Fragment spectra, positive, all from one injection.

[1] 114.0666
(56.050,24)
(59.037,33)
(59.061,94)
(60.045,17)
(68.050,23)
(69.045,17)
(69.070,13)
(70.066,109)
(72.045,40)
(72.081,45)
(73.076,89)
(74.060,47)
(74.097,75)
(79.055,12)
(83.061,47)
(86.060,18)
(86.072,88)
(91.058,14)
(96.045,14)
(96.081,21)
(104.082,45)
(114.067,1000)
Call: Best ion formula, uncertain: C4H8N3O+. tR 6.1 min.

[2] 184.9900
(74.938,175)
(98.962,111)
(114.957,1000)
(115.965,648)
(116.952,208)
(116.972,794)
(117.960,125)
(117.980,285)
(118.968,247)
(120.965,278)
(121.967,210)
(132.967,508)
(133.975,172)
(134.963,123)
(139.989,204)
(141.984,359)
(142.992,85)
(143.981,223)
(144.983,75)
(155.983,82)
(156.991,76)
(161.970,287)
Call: Likely inorganic or metal-containing ion. Confidence 0.80. tR 6.1 min.

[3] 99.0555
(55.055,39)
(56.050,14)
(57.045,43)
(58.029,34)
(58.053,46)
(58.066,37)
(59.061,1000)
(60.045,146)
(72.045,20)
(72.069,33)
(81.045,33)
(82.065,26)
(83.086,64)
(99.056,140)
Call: Ion C4H7N2O+, likely [M+H]+ of C4H6N2O; structure open. Confidence 0.72. tR 6.1 min.
Peak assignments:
57.045 C2H5N2+
60.045 C2H6NO+
99.056 C4H7N2O+ precursor

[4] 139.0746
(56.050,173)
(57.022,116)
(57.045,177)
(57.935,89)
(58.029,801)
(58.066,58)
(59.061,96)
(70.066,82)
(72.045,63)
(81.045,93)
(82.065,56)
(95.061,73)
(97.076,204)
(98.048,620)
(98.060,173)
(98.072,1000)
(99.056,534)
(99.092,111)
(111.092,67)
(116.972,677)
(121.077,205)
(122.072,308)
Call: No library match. No formula scored well. By mass alone: 122.072 C6H8N3+, 99.056 C4H7N2O+, 98.072 C4H8N3+, 98.060 C5H8NO+, 97.076 C5H9N2+, 95.061 C5H7N2+, 82.065 C5H8N+, 81.045 C4H5N2+, 72.045 C3H6NO+, 70.066 C4H8N+, 59.061 C2H7N2+, 58.066 C3H8N+. tR 6.1 min.

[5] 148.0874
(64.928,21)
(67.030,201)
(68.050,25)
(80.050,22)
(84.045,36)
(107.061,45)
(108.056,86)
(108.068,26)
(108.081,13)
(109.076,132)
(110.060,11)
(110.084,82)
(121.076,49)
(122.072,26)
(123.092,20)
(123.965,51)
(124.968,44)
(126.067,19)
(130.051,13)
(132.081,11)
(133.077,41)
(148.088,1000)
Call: Best ion formula, uncertain: C8H10N3+. Confidence 0.53. tR 6.2 min.
Peak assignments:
67.030 C3H3N2+
68.050 C4H6N+
80.050 C5H6N+
107.061 C6H7N2+
108.056 C5H6N3+
108.068 C6H8N2+•
108.081 C7H10N+
109.076 C6H9N2+
121.076 C7H9N2+
122.072 C6H8N3+
148.088 C8H10N3+ precursor

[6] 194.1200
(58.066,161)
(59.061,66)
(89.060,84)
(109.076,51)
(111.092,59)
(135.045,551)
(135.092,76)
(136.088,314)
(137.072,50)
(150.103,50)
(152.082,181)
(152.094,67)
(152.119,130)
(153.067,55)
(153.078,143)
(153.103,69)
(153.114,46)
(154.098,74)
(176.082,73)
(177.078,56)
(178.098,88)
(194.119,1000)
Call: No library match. No formula scored well. By mass alone: 89.060 C4H9O2+, 58.066 C3H8N+. Often a marker: 89.060 (polyethylene glycol unit); isomers are possible. tR 6.2 min.

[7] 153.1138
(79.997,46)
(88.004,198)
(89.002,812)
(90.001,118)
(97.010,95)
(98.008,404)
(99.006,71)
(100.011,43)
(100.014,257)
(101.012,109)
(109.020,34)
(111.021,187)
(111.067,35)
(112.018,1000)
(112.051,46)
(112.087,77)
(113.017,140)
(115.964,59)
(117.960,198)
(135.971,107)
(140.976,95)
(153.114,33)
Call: Best ion formula, uncertain: C7H13N4+. Some main peaks are unassigned, so the spectrum may be mixed. tR 6.2 min.

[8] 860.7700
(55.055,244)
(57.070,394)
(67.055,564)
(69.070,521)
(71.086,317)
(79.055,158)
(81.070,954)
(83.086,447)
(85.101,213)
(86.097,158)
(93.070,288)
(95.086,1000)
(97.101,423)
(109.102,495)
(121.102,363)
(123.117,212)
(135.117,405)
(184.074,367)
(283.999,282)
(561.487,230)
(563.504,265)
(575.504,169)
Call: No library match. No formula scored well. By mass alone: 135.117 C10H15+, 123.117 C9H15+, 121.102 C9H13+, 109.102 C8H13+, 97.101 C7H13+, 95.086 C7H11+, 93.070 C7H9+, 86.097 C5H12N+, 85.101 C6H13+, 83.086 C6H11+, 81.070 C6H9+, 79.055 C6H7+, 71.086 C5H11+, 69.070 C5H9+, 67.055 C5H7+, 57.070 C4H9+, 55.055 C4H7+. tR 6.2 min.

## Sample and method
Source: Mus musculus
Acquired on: Q Exactive
Study design: Mice were raised for 10 weeks under normal oxygen or intermittent hypoxia.
Material: pulmonary artery
Data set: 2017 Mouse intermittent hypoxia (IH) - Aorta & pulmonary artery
Tags: intermittent hypoxia, Pulmonary Artery, Aorta
MassIVE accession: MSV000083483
